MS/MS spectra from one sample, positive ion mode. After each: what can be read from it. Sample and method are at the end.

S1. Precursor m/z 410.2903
67.0546 (6, C5H7+), 81.0701 (9, C6H9+), 84.0446 (33, C4H6NO+), 93.0700 (2), 95.0856 (10, C7H11+), 102.0551 (28, C4H8NO2+), 107.0856 (2), 109.1013 (6, C8H13+), 121.1012 (3), 123.1170 (4), 130.0500 (78, C5H8NO3+), 133.1013 (2), 148.0606 (100, C5H10NO4+), 245.2265 (4), 263.2370 (6, C18H31O+), 410.2902 (3, C23H40NO5+ (precursor))
-> Ion C23H40NO5+, likely [M+H]+ of C23H39NO5; structure open. Likely class: Carboxylic acids and derivatives. Retention time: 5.6 min.

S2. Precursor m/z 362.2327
69.0704 (2), 81.0702 (5, C6H9+), 83.0858 (4), 91.0543 (2), 95.0856 (4), 97.1013 (2), 119.0493 (5, C8H7O+), 121.1013 (3), 123.0441 (6, C7H7O2+), 136.0759 (100, C8H10NO+), 147.0442 (5, C9H7O2+), 163.1484 (3), 165.0549 (58, C9H9O3+), 182.0815 (97, C9H12NO3+), 316.2260 (4), 362.2336 (6, C21H32NO4+ (precursor))
-> A weak lead: FA 12:1 amide of tyrosine, C21H31NO4, [M+H]+. Retention time: 5.6 min.

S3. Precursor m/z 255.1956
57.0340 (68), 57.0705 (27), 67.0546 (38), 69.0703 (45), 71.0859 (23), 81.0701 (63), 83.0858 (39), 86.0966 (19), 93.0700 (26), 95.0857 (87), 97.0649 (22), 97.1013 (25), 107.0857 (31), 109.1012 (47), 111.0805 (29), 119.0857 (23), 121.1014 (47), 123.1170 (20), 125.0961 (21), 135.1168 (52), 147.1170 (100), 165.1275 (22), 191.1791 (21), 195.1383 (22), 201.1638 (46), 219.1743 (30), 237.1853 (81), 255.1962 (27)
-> Mass differences fit H2O to 237.1853, 2 H2O to 219.1743, 3 H2O to 201.1638, CH2O2 + H2O to 191.1791. Small ions: 165.1275 C11H17O+, 135.1168 C10H15+, 125.0961 C8H13O+, 123.1170 C9H15+, 121.1014 C9H13+, 111.0805 C7H11O+, 109.1012 C8H13+, 107.0857 C8H11+, 97.1013 C7H13+, 97.0649 C6H9O+, 95.0857 C7H11+, 93.0700 C7H9+, 83.0858 C6H11+, 81.0701 C6H9+, 71.0859 C5H11+, 69.0703 C5H9+, 67.0546 C5H7+, 57.0705 C4H9+, 57.0340 C3H5O+. No confident formula. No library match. Retention time: 5.6 min.

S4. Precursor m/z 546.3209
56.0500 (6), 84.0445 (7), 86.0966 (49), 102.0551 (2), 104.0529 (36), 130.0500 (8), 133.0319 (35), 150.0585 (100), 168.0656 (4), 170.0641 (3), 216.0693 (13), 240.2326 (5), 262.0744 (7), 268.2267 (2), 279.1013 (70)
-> Small ions: 130.0500 C5H8NO3+, 86.0966 C5H12N+, 84.0445 C4H6NO+, 56.0500 C3H6N+. Ranked ion formulas (unconfirmed): C26H48N3O7S+ (100% of fragment height). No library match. Retention time: 5.7 min.

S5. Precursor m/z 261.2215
67.0547 (19, C5H7+), 69.0702 (9, C5H9+), 79.0545 (12, C6H7+), 81.0701 (23, C6H9+), 91.0542 (20, C7H7+), 93.0699 (22, C7H9+), 95.0856 (26, C7H11+), 105.0700 (14, C8H9+), 107.0492 (12, C7H7O+), 107.0855 (20, C8H11+), 109.1014 (10, C8H13+), 117.0702 (9, C9H9+), 119.0857 (17, C9H11+), 121.1012 (18, C9H13+), 131.0858 (16, C10H11+), 133.1013 (30, C10H13+), 135.1170 (16, C10H15+), 136.0759 (8), 145.1014 (15, C11H13+), 147.1172 (19, C11H15+), 149.0962 (10, C10H13O+), 149.1329 (10, C11H17+), 159.1172 (12, C12H15+), 161.1328 (10, C12H17+), 173.1332 (10, C13H17+ (loss of C5H12O)), 243.1749 (8), 243.2107 (23, C18H27+ (loss of H2O)), 261.2216 (100, C18H29O+ (precursor))
-> A weak lead: FA 18:3, C18H30O2, [M+H-H2O]+. Retention time: 5.7 min.

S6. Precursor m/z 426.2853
67.0546 (7, C5H7+), 71.0859 (23, C5H11+), 81.0701 (11, C6H9+), 84.0446 (41, C4H6NO+), 91.0544 (4), 93.0700 (3), 95.0856 (10, C7H11+), 99.0806 (30, C6H11O+), 102.0551 (56, C4H8NO2+), 105.0700 (3), 109.1012 (5, C8H13+), 119.0856 (3), 121.1013 (5, C9H13+), 130.0500 (56, C5H8NO3+), 131.0857 (4, C10H11+), 135.1170 (5, C10H15+), 147.1170 (26, C11H15+), 148.0606 (100, C5H10NO4+), 163.1120 (4), 163.1484 (5, C12H19+), 165.1277 (9, C11H17O+), 173.1329 (4), 181.1588 (4, C12H21O+), 243.2112 (10, C18H27+), 261.2214 (10, C18H29O+), 279.2321 (40, C18H31O2+), 380.2794 (7, C22H38NO4+ (loss of CH2O2)), 426.2860 (7, C23H40NO6+ (precursor))
-> Ion C23H40NO6+, likely [M+H]+ of C23H39NO6; structure open. Likely class: Carboxylic acids and derivatives. Retention time: 5.8 min.

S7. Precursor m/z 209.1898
55.0548 (17, C4H7+), 57.0704 (7, C4H9+), 67.0546 (23, C5H7+), 69.0703 (50, C5H9+), 71.0859 (3, C5H11+), 79.0545 (8, C6H7+), 81.0701 (27, C6H9+), 83.0857 (42, C6H11+), 85.0649 (5, C5H9O+), 93.0700 (15, C7H9+), 95.0856 (42, C7H11+), 97.0649 (7, C6H9O+), 97.1013 (27, C7H13+), 99.0805 (8, C6H11O+), 107.0855 (14, C8H11+), 109.1013 (42, C8H13+), 111.0806 (13, C7H11O+ (loss of C7H14)), 111.1169 (11, C8H15+ (loss of C6H10O)), 113.0960 (4, C7H13O+ (loss of C7H12)), 121.1013 (48, C9H13+ (loss of C5H12O)), 123.1169 (9, C9H15+ (loss of C5H10O)), 125.0962 (7, C8H13O+ (loss of C6H12)), 135.1169 (38, C10H15+ (loss of C4H10O)), 139.1119 (7, C9H15O+ (loss of C5H10)), 149.1327 (12, C11H17+ (loss of C3H8O)), 153.1276 (4, C10H17O+ (loss of C4H8)), 191.1796 (37, C14H23+ (loss of H2O)), 209.1902 (100, C14H25O+ (precursor))
-> Ion C14H25O+, likely [M+H-H2O]+ of C14H26O2; structure open. Likely class: Fatty Acyls. Retention time: 5.8 min.

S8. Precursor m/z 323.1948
69.0702 (3, C5H9+), 71.0859 (3, C5H11+), 81.0700 (7, C6H9+), 93.0700 (5, C7H9+), 95.0856 (6, C7H11+), 97.1017 (2, C7H13+), 105.0698 (2, C8H9+), 107.0857 (3, C8H11+), 109.1011 (3, C8H13+), 121.1011 (2, C9H13+), 123.0531 (5, C4H8N2NaO+), 124.0371 (3, C4H7NNaO2+), 125.0961 (2, C8H13O+), 135.1173 (2, C10H15+), 137.0597 (4, C8H9O2+), 151.0478 (19, C5H8N2NaO2+), 152.0320 (15, C5H7NNaO3+), 169.0586 (20, C5H10N2NaO3+), 207.1393 (2), 238.0748 (6), 282.1470 (3), 300.0638 (3), 300.1568 (14), 305.2115 (23), 305.2439 (3), 306.1683 (12, C15H25NNaO4+ (loss of NH3)), 318.1676 (6), 323.1938 (100, C15H28N2NaO4+ (precursor))
-> Composition C15H28N2NaO4+; not identified further. Retention time: 5.8 min.

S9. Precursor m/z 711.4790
69.0706 (3), 70.0658 (3), 81.0704 (3), 84.0446 (20, C4H6NO+), 97.1015 (3), 102.0550 (21, C4H8NO2+), 109.1018 (3), 121.1017 (3), 130.0501 (89, C5H8NO3+), 148.0606 (100, C5H10NO4+), 209.1909 (8, C14H25O+), 269.6988 (2), 338.2333 (3), 356.2433 (26, C19H34NO5+), 458.4730 (2), 696.0174 (2)
-> Best ion formula, uncertain: C38H67N2O10+. This ion alone may not settle the call. Retention time: 5.8 min.

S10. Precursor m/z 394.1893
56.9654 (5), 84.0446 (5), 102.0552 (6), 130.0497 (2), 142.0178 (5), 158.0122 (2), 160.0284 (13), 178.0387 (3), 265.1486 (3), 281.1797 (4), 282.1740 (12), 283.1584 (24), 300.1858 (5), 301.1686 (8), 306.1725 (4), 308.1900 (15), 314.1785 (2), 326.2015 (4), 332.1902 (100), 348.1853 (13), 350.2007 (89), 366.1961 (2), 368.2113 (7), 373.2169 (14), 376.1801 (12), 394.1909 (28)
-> Mass differences fit CO2 to 350.2007, C3H2O3 to 308.1900. Small ions: 102.0552 C4H8NO2+. Ranked ion formulas (unconfirmed): C20H29ClN3O3+ (80% of fragment height); C19H29N3O4P+ (68% of fragment height). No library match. Retention time: 5.9 min.

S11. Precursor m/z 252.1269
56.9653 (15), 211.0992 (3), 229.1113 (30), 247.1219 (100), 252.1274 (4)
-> Probably not a sample metabolite as such: calcium adduct ion, CaC12H22NO2+. Retention time: 5.9 min.

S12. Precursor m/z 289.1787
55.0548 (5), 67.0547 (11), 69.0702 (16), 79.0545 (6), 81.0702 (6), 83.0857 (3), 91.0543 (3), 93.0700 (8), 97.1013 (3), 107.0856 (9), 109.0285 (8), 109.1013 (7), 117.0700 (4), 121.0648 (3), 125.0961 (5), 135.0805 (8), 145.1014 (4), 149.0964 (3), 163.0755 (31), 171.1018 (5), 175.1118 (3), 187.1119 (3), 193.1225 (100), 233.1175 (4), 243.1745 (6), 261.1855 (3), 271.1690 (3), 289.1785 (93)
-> Small ions: 171.1018 C9H15O3+, 135.0805 C9H11O+, 125.0961 C8H13O+, 109.1013 C8H13+, 109.0285 C6H5O2+, 107.0856 C8H11+, 93.0700 C7H9+, 81.0702 C6H9+, 79.0545 C6H7+, 69.0702 C5H9+, 67.0547 C5H7+, 55.0548 C4H7+. Ranked ion formulas (unconfirmed): C14H26KN4+ (75% of fragment height). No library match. Retention time: 5.9 min.

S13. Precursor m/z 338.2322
56.0500 (3), 69.0703 (3), 81.0701 (2), 83.0857 (3), 84.0446 (66, C4H6NO+), 95.0856 (3), 102.0551 (100, C4H8NO2+), 109.1013 (3), 121.1013 (4, C9H13+), 130.0500 (41, C5H8NO3+), 135.1168 (3), 191.1798 (2), 209.1904 (3), 294.1379 (2), 310.2388 (2), 320.2303 (6)
-> Best ion formula, uncertain: C19H32NO4+. Retention time: 5.9 min.

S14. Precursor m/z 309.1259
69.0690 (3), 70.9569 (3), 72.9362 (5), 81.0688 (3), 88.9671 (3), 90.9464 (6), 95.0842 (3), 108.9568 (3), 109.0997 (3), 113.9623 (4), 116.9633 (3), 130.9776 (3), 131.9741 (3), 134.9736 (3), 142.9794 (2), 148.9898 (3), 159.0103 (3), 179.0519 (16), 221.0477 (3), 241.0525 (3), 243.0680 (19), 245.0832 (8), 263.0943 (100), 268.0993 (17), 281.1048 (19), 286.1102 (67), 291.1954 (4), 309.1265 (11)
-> Probably not a sample metabolite as such: iron adduct ion, FeC14H25N2O2+. Retention time: 5.9 min.

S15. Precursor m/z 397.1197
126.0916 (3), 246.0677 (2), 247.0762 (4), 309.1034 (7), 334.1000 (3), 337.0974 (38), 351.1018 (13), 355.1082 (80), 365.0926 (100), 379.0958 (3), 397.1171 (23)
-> Mass differences fit CH4O to 365.0926, C2H2O to 355.1082. Ranked ion formulas (unconfirmed): C24H17N2O4+ (94% of fragment height). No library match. Retention time: 5.9 min.

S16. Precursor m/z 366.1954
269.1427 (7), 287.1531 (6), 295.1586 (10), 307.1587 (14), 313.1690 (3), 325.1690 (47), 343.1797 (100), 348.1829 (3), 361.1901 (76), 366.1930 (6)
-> Reads as metal adduct ion. Retention time: 6.0 min.

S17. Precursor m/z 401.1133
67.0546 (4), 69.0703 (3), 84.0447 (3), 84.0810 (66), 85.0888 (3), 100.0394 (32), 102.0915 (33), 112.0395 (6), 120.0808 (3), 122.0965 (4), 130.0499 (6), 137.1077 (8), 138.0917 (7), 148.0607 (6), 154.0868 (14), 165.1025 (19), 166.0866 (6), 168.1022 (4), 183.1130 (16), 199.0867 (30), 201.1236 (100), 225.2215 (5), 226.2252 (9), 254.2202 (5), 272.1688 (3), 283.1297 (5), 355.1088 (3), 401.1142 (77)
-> Ranked ion formulas (unconfirmed): C23H17N2O5+ (87% of fragment height). If right, neutral C23H16N2O5, [M+H]+. If C23H17N2O5+: main product ions: 199.0867 C12H11N2O+, 130.0499 C5H8NO3+, 112.0395 C5H6NO2+, 100.0394 C4H6NO2+, 67.0546 C5H7+. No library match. Retention time: 6.0 min.

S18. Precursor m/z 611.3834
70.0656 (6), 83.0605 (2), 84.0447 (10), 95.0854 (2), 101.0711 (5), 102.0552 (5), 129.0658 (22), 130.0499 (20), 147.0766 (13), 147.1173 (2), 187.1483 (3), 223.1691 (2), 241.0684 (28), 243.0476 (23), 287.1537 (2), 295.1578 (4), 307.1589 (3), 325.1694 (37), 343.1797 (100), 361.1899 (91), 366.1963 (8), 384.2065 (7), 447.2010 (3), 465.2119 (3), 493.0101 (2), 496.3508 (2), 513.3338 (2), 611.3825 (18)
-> Small ions: 147.0766 C5H11N2O3+, 130.0499 C5H8NO3+, 129.0658 C5H9N2O2+, 102.0552 C4H8NO2+, 101.0711 C4H9N2O+, 84.0447 C4H6NO+, 70.0656 C4H8N+. No confident formula. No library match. Retention time: 6.0 min.

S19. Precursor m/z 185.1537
55.0184 (9, C3H3O+), 55.0548 (6, C4H7+), 57.0704 (7, C4H9+), 67.0546 (2), 69.0703 (15, C5H9+), 71.0860 (3), 73.0288 (100, C3H5O2+), 79.0546 (2), 81.0701 (6, C6H9+), 83.0858 (14, C6H11+), 84.9598 (8), 87.0443 (5, C4H7O2+ (loss of C7H14)), 91.0544 (2), 93.0701 (5, C7H9+ (loss of C4H12O2)), 95.0857 (3), 97.0648 (4, C6H9O+ (loss of C5H12O)), 97.1014 (5, C7H13+ (loss of C4H8O2)), 100.0395 (6), 102.9704 (2), 107.0857 (4, C8H11+ (loss of C3H10O2)), 117.0703 (3), 129.0699 (11), 143.0857 (18), 149.1329 (4), 157.1016 (8), 162.0077 (4), 168.1022 (3), 185.1531 (4, C11H21O2+ (precursor))
-> Composition C11H21O2+; not identified further. This scan alone may not settle the call. Retention time: 6.0 min.

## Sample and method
Study organism: Bacteria
Acquired on: Q Exactive
Sample: strain: JB182
Study: Cheese culture extracts 20190516
MassIVE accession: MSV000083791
